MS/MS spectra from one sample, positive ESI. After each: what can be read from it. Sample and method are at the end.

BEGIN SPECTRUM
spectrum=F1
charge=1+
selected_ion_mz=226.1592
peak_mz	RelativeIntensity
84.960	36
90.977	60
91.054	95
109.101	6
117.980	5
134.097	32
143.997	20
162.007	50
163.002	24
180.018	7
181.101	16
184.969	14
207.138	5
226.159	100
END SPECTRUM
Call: The ion is C16H20N+. It comes off at 178 s.

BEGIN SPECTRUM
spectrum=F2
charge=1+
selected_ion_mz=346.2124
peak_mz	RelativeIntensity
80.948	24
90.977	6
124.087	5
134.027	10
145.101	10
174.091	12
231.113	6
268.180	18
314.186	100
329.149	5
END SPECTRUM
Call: Best ion formula, uncertain: C19H28N3O3+. It comes off at 249 s.
Assigned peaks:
  124.087 C6H10N3+
  145.101 C11H13+
  174.091 C11H12NO+ (loss of C8H16N2O2)
  231.113 C13H15N2O2+ (loss of C6H13NO)
  268.180 C17H22N3+ (loss of C2H6O3)
  314.186 C18H24N3O2+ (loss of CH4O)

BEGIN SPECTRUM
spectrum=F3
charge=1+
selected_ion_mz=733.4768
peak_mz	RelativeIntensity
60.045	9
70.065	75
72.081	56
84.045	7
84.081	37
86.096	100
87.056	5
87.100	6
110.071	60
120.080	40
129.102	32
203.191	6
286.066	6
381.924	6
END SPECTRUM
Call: Fragments with one fitting formula: 129.102 C6H13N2O+, 120.080 C8H10N+, 110.071 C5H8N3+, 87.056 C3H7N2O+, 86.096 C5H12N+, 84.081 C5H10N+, 84.045 C4H6NO+, 72.081 C4H10N+, 70.065 C4H8N+, 60.045 C2H6NO+. Often a marker: 120.080 (phenylalanine immonium), 110.071 (histidine immonium), 86.096 (leucine or isoleucine immonium); isomers are possible. Formula: undetermined. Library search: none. It comes off at 266 s.

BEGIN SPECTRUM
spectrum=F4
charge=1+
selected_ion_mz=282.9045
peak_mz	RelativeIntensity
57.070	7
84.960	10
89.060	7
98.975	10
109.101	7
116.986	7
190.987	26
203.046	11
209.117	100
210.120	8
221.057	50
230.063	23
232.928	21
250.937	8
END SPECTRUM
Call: Fragments with one fitting formula: 57.070 C4H9+. Formula: undetermined. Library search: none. It comes off at 268 s.

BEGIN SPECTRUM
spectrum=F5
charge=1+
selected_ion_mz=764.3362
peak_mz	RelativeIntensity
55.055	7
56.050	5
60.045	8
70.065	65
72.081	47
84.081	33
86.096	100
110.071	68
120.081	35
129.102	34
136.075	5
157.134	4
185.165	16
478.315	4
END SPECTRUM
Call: Fragments with one fitting formula: 129.102 C6H13N2O+, 120.081 C8H10N+, 110.071 C5H8N3+, 86.096 C5H12N+, 84.081 C5H10N+, 72.081 C4H10N+, 70.065 C4H8N+, 60.045 C2H6NO+, 55.055 C4H7+. Often a marker: 120.081 (phenylalanine immonium), 110.071 (histidine immonium), 86.096 (leucine or isoleucine immonium); isomers are possible. Formula: undetermined. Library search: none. It comes off at 270 s.

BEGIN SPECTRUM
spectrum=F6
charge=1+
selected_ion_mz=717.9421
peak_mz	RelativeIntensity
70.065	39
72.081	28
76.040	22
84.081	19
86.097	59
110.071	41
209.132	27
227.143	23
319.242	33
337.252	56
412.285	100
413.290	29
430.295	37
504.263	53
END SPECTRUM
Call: Fragments with one fitting formula: 110.071 C5H8N3+, 86.097 C5H12N+, 84.081 C5H10N+, 76.040 C2H6NO2+, 72.081 C4H10N+, 70.065 C4H8N+. Often a marker: 110.071 (histidine immonium), 86.097 (leucine or isoleucine immonium), 84.081 (lysine or pipecolate immonium); isomers are possible. Formula: undetermined. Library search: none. It comes off at 270 s.

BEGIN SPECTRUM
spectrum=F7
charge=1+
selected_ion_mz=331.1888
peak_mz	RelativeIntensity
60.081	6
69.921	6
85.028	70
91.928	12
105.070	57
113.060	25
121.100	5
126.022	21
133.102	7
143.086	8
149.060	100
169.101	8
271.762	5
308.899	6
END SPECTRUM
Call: Best ion formula, uncertain: C20H27O4+. This scan alone may not settle the call. It comes off at 301 s.
Assigned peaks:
  85.028 C4H5O2+
  105.070 C8H9+
  113.060 C6H9O2+
  121.100 C9H13+
  133.102 C10H13+ (loss of C10H14O4)
  143.086 C11H11+ (loss of C9H16O4)
  149.060 C9H9O2+ (loss of C11H18O2)
  169.101 C13H13+ (loss of C7H14O4)

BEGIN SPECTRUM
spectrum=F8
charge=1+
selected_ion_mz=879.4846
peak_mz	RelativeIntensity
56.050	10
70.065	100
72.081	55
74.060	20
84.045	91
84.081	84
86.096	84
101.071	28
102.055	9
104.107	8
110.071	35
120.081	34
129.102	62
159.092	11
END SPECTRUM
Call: Fragments with one fitting formula: 159.092 C10H11N2+, 129.102 C6H13N2O+, 120.081 C8H10N+, 110.071 C5H8N3+, 104.107 C5H14NO+, 102.055 C4H8NO2+, 101.071 C4H9N2O+, 86.096 C5H12N+, 84.081 C5H10N+, 84.045 C4H6NO+, 74.060 C3H8NO+, 72.081 C4H10N+, 70.065 C4H8N+, 56.050 C3H6N+. Often a marker: 120.081 (phenylalanine immonium), 110.071 (histidine immonium), 86.096 (leucine or isoleucine immonium); isomers are possible. Formula: undetermined. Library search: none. It comes off at 345 s.

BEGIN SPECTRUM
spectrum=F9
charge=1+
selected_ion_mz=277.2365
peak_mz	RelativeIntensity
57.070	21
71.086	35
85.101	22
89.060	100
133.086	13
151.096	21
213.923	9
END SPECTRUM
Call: [M+H]+ of C15H32O4; best candidate, uncertain: 2-[2-(2-nonoxyethoxy)ethoxy]ethanol, CCCCCCCCCOCCOCCOCCO. Likely class: Organooxygen compounds. It comes off at 354 s.
Candidates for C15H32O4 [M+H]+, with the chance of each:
  2-[2-(2-nonoxyethoxy)ethoxy]ethanol, CCCCCCCCCOCCOCCOCCO 64%
  other 36%
Assigned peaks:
  57.070 C4H9+
  71.086 C5H11+
  85.101 C6H13+ (loss of C9H20O4)
  151.096 C6H15O4+ (loss of C9H18)

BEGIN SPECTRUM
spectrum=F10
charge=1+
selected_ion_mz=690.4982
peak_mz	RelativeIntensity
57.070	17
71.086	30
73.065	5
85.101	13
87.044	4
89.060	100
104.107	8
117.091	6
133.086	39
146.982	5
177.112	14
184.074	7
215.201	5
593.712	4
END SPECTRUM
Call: [M+NH4]+ of C33H68O13; best candidate, uncertain: CCCCCCCCCOCCOCCOCCOCCOCCOCCOCCOCCOCCOCCOCCOCCO. Likely class: Organooxygen compounds. It comes off at 359 s.
Candidates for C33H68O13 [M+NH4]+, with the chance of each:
  CCCCCCCCCOCCOCCOCCOCCOCCOCCOCCOCCOCCOCCOCCOCCO 51%
  other 49%
Assigned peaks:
  57.070 C4H9+
  71.086 C5H11+
  73.065 C4H9O+
  85.101 C6H13+
  87.044 C4H7O2+
  89.060 C4H9O2+
  117.091 C6H13O2+
  133.086 C6H13O3+
  177.112 C8H17O4+
  215.201 C13H27O2+

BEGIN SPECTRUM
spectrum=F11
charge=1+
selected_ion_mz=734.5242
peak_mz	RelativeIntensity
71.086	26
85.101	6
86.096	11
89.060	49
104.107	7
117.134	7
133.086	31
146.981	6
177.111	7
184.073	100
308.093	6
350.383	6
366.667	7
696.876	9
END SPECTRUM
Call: Fragments with one fitting formula: 133.086 C6H13O3+, 104.107 C5H14NO+, 89.060 C4H9O2+, 86.096 C5H12N+, 85.101 C6H13+, 71.086 C5H11+. Often a marker: 133.086 (polyethylene glycol unit), 89.060 (polyethylene glycol unit); isomers are possible. Formula: undetermined. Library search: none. It comes off at 360 s.

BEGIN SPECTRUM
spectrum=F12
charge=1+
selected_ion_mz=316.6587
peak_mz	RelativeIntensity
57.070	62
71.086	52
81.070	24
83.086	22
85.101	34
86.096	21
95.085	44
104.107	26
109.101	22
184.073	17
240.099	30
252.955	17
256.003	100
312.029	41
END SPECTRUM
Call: Fragments with one fitting formula: 109.101 C8H13+, 104.107 C5H14NO+, 95.085 C7H11+, 86.096 C5H12N+, 85.101 C6H13+, 83.086 C6H11+, 81.070 C6H9+, 71.086 C5H11+, 57.070 C4H9+. Often a marker: 104.107 (choline); isomers are possible. Formula: undetermined. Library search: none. It comes off at 377 s.

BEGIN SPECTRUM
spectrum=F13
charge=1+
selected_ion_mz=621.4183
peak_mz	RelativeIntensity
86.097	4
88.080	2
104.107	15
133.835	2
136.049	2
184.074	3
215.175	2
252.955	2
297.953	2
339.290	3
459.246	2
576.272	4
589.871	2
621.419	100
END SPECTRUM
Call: Fragments with one fitting formula: 104.107 C5H14NO+, 86.097 C5H12N+. Often a marker: 104.107 (choline); isomers are possible. Formula: undetermined. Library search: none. It comes off at 380 s.

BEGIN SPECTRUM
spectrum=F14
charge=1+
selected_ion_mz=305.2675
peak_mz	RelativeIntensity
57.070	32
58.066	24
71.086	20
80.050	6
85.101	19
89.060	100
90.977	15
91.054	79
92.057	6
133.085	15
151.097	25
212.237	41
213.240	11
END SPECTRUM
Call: [M+H]+ of C17H36O4; a weak lead is 2-[2-(2-undecoxyethoxy)ethoxy]ethanol, CCCCCCCCCCCOCCOCCOCCO or something close to it. Likely class: Organooxygen compounds. It comes off at 407 s.
Candidates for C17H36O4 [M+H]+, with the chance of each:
  2-[2-(2-undecoxyethoxy)ethoxy]ethanol, CCCCCCCCCCCOCCOCCOCCO 65%
  other 35%
Assigned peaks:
  57.070 C4H9+
  71.086 C5H11+
  85.101 C6H13+
  91.054 C7H7+
  151.097 C6H15O4+ (loss of C11H22)

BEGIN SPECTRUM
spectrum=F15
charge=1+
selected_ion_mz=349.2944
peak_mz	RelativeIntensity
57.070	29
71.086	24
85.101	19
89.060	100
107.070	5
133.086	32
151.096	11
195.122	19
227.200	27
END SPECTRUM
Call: [M+H]+ of C19H40O5; probably 2-[2-[2-(2-undecoxyethoxy)ethoxy]ethoxy]ethanol, CCCCCCCCCCCOCCOCCOCCOCCO or a near isomer. Likely class: Organooxygen compounds. It comes off at 407 s.
Candidates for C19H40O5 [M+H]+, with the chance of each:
  2-[2-[2-(2-undecoxyethoxy)ethoxy]ethoxy]ethanol, CCCCCCCCCCCOCCOCCOCCOCCO 71%
  other 29%
Assigned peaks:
  57.070 C4H9+
  71.086 C5H11+
  85.101 C6H13+
  107.070 C4H11O3+
  151.096 C6H15O4+ (loss of C13H26O)
  195.122 C8H19O5+ (loss of C11H22)

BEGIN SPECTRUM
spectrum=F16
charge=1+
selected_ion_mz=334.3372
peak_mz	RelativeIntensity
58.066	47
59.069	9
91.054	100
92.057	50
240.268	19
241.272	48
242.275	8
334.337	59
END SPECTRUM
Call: Fragments with one fitting formula: 91.054 C7H7+, 58.066 C3H8N+. Often a marker: 91.054 (benzyl or tropylium); isomers are possible. Formula: undetermined. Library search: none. It comes off at 412 s.

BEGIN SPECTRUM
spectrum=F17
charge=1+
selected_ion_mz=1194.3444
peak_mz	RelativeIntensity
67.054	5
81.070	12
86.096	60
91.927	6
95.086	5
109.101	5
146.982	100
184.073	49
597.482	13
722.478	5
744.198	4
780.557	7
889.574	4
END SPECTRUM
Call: Fragments with one fitting formula: 95.086 C7H11+, 86.096 C5H12N+, 81.070 C6H9+. Formula: undetermined. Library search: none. It comes off at 479 s.

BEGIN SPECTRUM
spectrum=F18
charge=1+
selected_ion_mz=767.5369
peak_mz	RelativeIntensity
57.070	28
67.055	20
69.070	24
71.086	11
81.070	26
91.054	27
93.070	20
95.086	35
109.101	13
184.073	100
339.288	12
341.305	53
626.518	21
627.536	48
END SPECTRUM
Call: Best ion formula, uncertain: C43H77NO8P+. What was isolated is the M+1 isotope of that ion. It comes off at 552 s.
